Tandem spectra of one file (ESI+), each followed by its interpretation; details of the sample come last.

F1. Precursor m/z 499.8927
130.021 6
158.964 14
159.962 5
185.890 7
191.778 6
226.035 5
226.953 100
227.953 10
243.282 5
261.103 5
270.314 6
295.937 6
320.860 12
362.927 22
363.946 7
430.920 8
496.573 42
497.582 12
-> Reads as inorganic or metal-containing ion. (p = 0.80). Eluted at 12.0 min.

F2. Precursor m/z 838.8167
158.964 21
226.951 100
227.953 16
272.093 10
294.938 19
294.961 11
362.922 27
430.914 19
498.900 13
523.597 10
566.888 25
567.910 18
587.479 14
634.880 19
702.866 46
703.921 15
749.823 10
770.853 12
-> Likely salt cluster ion: C9H11N2O25Na11K+. This scan alone may not settle the call. (p = 0.67). Eluted at 11.5 min.

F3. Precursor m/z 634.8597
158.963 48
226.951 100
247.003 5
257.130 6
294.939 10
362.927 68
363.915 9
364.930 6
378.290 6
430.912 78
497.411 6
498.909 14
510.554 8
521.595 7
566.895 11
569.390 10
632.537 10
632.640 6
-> Reads as inorganic or metal-containing ion. This scan alone may not settle the call. (p = 0.78). Eluted at 11.9 min.

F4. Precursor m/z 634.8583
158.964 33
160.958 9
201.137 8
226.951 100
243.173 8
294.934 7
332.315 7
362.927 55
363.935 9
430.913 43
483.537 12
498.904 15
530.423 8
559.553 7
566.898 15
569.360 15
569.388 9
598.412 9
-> Reads as inorganic or metal-containing ion. This scan alone may not settle the call. (p = 0.77). Eluted at 11.2 min.

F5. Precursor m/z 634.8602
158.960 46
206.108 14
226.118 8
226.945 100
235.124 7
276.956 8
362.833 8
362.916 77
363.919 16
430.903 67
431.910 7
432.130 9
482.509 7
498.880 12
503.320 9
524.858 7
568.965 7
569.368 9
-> Reads as inorganic or metal-containing ion. This scan alone may not settle the call. (p = 0.73). Eluted at 12.5 min.

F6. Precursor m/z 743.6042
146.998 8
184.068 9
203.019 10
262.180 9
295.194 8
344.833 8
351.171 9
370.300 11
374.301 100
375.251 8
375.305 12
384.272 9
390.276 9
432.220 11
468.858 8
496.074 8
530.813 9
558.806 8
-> Tentative composition C42H84N2O6P+. Eluted at 7.8 min.

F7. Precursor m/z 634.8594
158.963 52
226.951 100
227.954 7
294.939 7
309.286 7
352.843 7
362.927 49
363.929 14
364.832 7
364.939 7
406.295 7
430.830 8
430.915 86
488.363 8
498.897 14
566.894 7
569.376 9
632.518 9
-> Reads as inorganic or metal-containing ion. (p = 0.80). Eluted at 12.0 min.

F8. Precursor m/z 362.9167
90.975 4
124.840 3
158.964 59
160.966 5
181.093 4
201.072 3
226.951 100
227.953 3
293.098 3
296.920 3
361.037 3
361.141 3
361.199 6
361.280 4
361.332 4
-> Reads as inorganic or metal-containing ion. (p = 0.80). Eluted at 11.5 min.

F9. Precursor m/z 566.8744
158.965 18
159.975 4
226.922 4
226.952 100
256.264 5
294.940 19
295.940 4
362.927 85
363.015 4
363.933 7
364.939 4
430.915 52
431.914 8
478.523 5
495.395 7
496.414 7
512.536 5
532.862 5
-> Reads as inorganic or metal-containing ion. (p = 0.80). Eluted at 11.7 min.

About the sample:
Species: Cyanobacteria
Acquired on: maXis
Preparation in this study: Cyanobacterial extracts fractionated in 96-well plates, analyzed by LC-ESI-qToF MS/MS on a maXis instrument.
Method: LC-ESI-qToF MS/MS, maXis
Data set: Cyanobacteria
